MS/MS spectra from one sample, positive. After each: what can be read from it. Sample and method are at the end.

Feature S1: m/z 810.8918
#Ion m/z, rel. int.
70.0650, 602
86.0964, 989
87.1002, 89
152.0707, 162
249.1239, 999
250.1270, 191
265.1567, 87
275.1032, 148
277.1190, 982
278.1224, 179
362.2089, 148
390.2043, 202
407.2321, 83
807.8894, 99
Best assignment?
Small ions: 152.0707 C8H10NO2+, 86.0964 C5H12N+, 70.0650 C4H8N+. Commonly read as 86.0964 (leucine or isoleucine immonium), 70.0650 (proline immonium), though other structures fit. tR 571 s.

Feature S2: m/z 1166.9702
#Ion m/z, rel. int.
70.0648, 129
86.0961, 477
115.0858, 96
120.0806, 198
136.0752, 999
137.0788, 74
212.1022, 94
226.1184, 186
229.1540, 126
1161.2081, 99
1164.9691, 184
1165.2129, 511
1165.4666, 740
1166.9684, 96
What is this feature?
Small ions: 120.0806 C8H10N+, 115.0858 C5H11N2O+, 86.0961 C5H12N+, 70.0648 C4H8N+. Commonly read as 120.0806 (phenylalanine immonium), 86.0961 (leucine or isoleucine immonium), though other structures fit. tR 499 s.

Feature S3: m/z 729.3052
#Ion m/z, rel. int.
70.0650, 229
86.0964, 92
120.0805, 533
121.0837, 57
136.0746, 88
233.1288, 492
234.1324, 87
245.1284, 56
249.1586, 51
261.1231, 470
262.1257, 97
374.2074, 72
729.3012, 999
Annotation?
Small ions: 120.0805 C8H10N+, 86.0964 C5H12N+, 70.0650 C4H8N+. Commonly read as 120.0805 (phenylalanine immonium), 86.0964 (leucine or isoleucine immonium), 70.0650 (proline immonium), though other structures fit. tR 464 s.

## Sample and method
Sample origin: Orbicella faveolata
MS platform: impact II
Preparation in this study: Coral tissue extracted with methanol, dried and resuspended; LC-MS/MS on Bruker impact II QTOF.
Treatment: amoxicillin
Material: coral tissue extract
Health: healthy (SCTLD absent)
Time: Winter
Setting: ECA
Study: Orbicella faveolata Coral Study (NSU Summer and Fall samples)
